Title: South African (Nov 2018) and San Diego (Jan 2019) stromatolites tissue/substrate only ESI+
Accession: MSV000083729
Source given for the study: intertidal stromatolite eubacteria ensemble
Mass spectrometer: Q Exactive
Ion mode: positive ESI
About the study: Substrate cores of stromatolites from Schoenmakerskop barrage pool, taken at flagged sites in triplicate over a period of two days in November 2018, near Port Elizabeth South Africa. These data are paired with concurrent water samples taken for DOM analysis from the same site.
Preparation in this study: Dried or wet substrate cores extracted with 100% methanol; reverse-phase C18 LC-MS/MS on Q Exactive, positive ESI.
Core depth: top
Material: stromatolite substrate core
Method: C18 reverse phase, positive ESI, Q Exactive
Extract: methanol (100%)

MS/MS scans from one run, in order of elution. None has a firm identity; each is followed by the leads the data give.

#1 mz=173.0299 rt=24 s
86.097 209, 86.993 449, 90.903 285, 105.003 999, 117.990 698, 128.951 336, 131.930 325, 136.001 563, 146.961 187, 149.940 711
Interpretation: Unassigned.

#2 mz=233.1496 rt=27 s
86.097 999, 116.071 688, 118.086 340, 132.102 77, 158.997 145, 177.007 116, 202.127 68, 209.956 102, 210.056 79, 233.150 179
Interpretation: C10H21N2O4+; most likely C10H20N2O4 as [M+H]+. No structure assigned. Likely class: Carboxylic acids and derivatives.
Annotated peaks: 86.097 = C5H12N+; 116.071 = C5H10NO2+; 118.086 = C5H12NO2+; 132.102 = C6H14NO2+; 233.150 = C10H21N2O4+ precursor

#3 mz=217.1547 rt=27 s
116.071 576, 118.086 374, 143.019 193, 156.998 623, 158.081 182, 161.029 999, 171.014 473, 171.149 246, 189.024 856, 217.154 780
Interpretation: Best ion formula, uncertain: C10H21N2O3+. This scan alone may not settle the call. Some main peaks are unassigned, so the spectrum may be mixed.
